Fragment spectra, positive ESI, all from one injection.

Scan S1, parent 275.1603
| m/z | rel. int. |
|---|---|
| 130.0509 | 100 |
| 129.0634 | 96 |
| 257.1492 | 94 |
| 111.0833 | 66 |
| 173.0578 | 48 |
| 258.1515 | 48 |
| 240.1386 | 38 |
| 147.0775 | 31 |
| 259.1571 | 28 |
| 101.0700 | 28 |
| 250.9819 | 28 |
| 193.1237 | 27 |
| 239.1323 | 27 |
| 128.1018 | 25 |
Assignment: Ion formula probably C12H23N2O5+. This scan alone may not settle the call. Observed at 2.1 min.

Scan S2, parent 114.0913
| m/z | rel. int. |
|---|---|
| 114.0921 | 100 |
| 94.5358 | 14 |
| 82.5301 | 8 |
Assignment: The ion is C6H12NO+. This scan alone may not settle the call. Observed at 1.6 min.

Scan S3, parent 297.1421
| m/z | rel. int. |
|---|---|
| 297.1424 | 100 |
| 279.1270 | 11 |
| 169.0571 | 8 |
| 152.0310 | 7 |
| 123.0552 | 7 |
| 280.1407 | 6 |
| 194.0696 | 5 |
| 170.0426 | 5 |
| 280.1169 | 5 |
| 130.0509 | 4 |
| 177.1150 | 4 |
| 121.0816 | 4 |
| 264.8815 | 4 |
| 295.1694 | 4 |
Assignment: Ion formula probably C12H22N2NaO5+. This scan alone may not settle the call. Estimated probability 0.90. Observed at 2.1 min.
Peaks: 297.1424 = C12H22N2NaO5+ precursor | 280.1169 = C12H19NNaO5+ loss of NH3 | 170.0426 = C5H9NNaO4+ loss of C7H13NO | 169.0571 = C5H10N2NaO3+ loss of C7H12O2 | 152.0310 = C5H7NNaO3+ loss of C7H15NO2 | 130.0509 = C5H8NO3+ loss of C7H14NNaO2 | 123.0552 = C6H7N2O+ loss of C6H15NaO4

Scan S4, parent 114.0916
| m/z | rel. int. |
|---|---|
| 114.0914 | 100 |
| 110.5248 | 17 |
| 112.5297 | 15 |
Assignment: The ion is C6H12NO+. This scan alone may not settle the call. Observed at 1.6 min.

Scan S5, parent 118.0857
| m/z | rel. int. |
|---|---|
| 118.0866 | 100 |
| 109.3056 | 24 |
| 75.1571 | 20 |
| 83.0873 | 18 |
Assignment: Ion formula probably C5H12NO2+. This scan alone may not settle the call. Observed at 1.4 min.

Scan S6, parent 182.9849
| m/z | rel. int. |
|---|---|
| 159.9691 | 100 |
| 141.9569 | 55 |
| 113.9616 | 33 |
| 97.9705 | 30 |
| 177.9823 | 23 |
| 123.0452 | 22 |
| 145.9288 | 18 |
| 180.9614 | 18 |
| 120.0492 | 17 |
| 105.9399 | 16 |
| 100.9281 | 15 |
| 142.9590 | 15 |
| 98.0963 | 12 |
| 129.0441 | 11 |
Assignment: Likely inorganic or metal-containing ion. Estimated probability 0.80. Observed at 1.4 min.

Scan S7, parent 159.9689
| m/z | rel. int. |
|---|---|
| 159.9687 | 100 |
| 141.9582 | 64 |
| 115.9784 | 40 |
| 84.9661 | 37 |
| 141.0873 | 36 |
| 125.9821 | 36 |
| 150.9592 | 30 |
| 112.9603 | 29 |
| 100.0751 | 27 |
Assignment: Ion formula probably C4H2NO4S+. This scan alone may not settle the call. Observed at 1.9 min.

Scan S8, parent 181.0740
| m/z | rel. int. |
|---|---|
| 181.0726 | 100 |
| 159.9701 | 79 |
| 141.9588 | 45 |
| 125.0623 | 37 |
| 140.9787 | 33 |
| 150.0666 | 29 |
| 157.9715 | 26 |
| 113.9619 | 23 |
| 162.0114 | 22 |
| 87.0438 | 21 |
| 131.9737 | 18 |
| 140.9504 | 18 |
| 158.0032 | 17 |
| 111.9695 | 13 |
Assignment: Likely inorganic or metal-containing ion. This scan alone may not settle the call. Estimated probability 0.78. Observed at 1.8 min.

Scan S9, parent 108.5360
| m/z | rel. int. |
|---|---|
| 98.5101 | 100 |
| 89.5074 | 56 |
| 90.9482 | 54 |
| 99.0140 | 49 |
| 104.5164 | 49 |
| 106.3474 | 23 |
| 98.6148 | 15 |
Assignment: Likely inorganic or metal-containing ion. This scan alone may not settle the call. Estimated probability 0.78. Observed at 1.2 min.

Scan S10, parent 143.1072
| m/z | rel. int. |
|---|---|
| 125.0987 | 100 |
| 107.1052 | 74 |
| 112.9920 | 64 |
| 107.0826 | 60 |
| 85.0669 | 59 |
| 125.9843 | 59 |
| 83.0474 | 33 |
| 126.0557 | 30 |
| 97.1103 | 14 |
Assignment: Likely formula C8H14O2 ([M+H]+, ion C8H15O2+). Observed at 1.7 min.

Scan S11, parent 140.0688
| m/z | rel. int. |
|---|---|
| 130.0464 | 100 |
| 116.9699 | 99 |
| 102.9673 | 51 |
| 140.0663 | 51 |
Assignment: Ion formula probably C5H11NNaO2+. This ion alone may not settle the call. Observed at 2.1 min.

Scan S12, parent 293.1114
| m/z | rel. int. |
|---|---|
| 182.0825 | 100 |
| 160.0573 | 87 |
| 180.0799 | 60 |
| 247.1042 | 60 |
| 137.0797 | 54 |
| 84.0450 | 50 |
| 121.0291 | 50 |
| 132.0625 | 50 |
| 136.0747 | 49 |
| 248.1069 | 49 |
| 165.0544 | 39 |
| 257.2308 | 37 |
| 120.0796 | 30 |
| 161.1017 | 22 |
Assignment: Losses from the precursor: CH2O2 to 247.1042. Small ions: 84.0450 C4H6NO+. Often a marker: 84.0450 (glutamate or glutamine fragment); isomers are possible. Formula: undetermined. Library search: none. Observed at 2.0 min.

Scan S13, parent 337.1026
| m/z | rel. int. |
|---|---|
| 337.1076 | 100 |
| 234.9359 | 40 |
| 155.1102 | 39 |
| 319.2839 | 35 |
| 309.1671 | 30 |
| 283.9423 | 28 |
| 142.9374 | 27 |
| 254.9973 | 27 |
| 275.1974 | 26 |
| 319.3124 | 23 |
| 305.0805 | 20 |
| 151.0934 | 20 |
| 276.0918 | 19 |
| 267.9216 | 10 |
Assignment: Ion formula probably C18H18NaO5+. This ion alone may not settle the call. Some main peaks are unassigned, so the spectrum may be mixed. Observed at 1.1 min.

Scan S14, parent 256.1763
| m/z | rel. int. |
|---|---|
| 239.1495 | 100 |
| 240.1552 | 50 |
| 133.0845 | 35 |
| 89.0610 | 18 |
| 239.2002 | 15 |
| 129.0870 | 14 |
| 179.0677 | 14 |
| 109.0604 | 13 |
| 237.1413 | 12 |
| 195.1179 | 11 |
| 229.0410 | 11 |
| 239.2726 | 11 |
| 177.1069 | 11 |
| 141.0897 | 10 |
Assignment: Likely pentaethylene glycol, OCCOCCOCCOCCOCCO (C10H22O6, [M+NH4]+). This scan alone may not settle the call. Estimated probability 0.82. Observed at 1.9 min.
Chance of each structure for C10H22O6 [M+NH4]+: pentaethylene glycol, OCCOCCOCCOCCOCCO, p=0.82 | not listed, p=0.18
Peaks: 239.1495 = C10H23O6+ loss of NH3 | 141.0897 = C8H13O2+ loss of C2H13NO4 | 133.0845 = C6H13O3+ loss of C4H13NO3 | 89.0610 = C4H9O2+ loss of C6H17NO4

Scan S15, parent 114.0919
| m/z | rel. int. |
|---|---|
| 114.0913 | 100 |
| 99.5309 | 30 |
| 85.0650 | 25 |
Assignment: The ion is C6H12NO+. This scan alone may not settle the call. Observed at 1.1 min.

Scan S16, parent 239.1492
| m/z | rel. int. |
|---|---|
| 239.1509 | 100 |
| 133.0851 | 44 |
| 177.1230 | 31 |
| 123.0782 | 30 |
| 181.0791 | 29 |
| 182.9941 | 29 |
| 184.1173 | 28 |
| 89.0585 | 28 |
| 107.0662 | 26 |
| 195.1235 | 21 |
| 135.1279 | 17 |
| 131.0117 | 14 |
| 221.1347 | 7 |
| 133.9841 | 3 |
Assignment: The ion is C10H23O6+. This scan alone may not settle the call. Observed at 1.9 min.

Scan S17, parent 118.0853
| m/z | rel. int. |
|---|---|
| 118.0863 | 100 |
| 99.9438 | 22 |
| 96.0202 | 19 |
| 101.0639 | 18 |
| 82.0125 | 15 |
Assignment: The ion is C5H12NO2+. This scan alone may not settle the call. Observed at 1.8 min.

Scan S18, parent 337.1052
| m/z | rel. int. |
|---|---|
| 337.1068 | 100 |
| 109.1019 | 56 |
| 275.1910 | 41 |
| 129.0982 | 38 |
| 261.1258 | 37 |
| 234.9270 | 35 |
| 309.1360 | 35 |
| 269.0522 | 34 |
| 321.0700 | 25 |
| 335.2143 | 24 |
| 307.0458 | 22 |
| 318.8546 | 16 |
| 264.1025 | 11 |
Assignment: Ion formula probably C18H18NaO5+. This ion alone may not settle the call. Observed at 1.7 min.

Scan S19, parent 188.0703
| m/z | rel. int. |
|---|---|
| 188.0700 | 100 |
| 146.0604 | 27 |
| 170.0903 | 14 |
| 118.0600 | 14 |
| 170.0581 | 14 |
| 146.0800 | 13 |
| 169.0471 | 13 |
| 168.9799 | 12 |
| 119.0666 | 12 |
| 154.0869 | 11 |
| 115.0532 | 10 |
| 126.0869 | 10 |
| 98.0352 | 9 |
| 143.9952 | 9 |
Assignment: The ion is C11H10NO2+. Observed at 1.5 min.

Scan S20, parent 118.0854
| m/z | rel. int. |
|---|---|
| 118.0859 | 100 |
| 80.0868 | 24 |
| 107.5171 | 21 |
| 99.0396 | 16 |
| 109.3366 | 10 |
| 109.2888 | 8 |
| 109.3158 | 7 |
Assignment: The ion is C5H12NO2+. This scan alone may not settle the call. Observed at 1.5 min.

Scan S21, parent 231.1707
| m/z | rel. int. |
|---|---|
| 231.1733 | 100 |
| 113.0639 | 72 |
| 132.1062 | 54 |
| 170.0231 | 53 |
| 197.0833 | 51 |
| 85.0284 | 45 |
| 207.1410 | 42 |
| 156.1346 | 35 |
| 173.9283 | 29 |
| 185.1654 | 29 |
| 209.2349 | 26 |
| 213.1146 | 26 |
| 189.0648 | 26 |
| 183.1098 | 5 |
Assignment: Losses from the precursor: CH2O2 to 185.1654. Small ions: 85.0284 C4H5O2+. Formula: undetermined. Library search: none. Observed at 1.9 min.

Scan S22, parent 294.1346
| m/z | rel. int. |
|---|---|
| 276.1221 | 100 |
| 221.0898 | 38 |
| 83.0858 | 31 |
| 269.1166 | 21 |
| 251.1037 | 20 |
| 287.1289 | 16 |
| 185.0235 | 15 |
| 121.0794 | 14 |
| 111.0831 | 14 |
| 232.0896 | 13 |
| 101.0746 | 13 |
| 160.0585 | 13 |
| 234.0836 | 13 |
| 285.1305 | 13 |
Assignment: Ion formula probably C15H20NO5+. Some main peaks are unassigned, so the spectrum may be mixed. Observed at 2.1 min.

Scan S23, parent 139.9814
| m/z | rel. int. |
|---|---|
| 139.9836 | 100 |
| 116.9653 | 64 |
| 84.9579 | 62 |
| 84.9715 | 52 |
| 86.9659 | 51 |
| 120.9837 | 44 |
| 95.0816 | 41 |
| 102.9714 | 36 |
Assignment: Likely inorganic or metal-containing ion. Estimated probability 0.80. Observed at 1.8 min.

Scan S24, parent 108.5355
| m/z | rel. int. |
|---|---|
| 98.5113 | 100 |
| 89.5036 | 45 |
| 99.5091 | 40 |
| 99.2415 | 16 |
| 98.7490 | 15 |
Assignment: Likely inorganic or metal-containing ion. This scan alone may not settle the call. Estimated probability 0.78. Observed at 1.5 min.

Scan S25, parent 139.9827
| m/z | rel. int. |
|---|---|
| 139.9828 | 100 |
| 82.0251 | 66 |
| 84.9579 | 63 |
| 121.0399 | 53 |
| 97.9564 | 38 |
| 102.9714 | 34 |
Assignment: Likely inorganic or metal-containing ion. This scan alone may not settle the call. Estimated probability 0.76. Observed at 1.1 min.

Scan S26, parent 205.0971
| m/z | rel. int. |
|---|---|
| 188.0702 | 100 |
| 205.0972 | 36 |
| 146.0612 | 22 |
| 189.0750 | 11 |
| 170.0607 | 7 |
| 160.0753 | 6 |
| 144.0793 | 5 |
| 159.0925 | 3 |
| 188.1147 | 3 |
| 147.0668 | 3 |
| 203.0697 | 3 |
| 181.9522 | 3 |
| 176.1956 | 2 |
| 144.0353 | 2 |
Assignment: Likely Tryptophan, NC(Cc1c[nH]c2ccccc12)C(=O)O (C11H12N2O2, [M+H]+). Class: Indoles and derivatives. Estimated probability 0.81. Observed at 1.5 min.
Chance of each structure for C11H12N2O2 [M+H]+: Tryptophan, NC(Cc1c[nH]c2ccccc12)C(=O)O, p=0.81 | not listed, p=0.19
Peaks: 205.0972 = C11H13N2O2+ precursor | 188.0702 = C11H10NO2+ loss of NH3 | 170.0607 = C11H8NO+ loss of H2O + NH3 | 160.0753 = C10H10NO+ loss of CH3NO | 146.0612 = C9H8NO+ loss of C2H5NO | 144.0793 = C10H10N+ loss of CH3NO2

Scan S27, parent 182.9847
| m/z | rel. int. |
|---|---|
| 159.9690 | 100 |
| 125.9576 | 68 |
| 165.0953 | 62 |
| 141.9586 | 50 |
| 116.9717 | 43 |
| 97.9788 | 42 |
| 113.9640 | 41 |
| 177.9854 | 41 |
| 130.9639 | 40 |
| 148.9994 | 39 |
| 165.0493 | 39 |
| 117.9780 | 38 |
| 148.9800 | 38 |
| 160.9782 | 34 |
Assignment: Likely inorganic or metal-containing ion. This scan alone may not settle the call. Estimated probability 0.78. Observed at 2.0 min.

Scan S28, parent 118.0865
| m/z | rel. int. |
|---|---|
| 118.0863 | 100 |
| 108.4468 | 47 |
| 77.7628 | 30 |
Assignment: The ion is C5H12NO2+. This scan alone may not settle the call. Observed at 1.4 min.

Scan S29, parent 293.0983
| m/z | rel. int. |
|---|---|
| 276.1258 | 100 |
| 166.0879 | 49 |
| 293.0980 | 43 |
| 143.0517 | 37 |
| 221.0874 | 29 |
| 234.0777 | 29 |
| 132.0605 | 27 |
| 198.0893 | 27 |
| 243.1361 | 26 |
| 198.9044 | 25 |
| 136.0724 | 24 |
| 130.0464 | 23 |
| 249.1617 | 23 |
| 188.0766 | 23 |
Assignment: Ion formula probably C10H17N2O8+. This scan alone may not settle the call. Some main peaks are unassigned, so the spectrum may be mixed. Observed at 2.1 min.

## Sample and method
Source: Homo sapiens
MS platform: maXis
Treatment: personal products before study
Clinical group: healthy
Method: C18 positive ESI, maXis Q-TOF
Material: skin swab, Armpit
Time: week 0.5
Data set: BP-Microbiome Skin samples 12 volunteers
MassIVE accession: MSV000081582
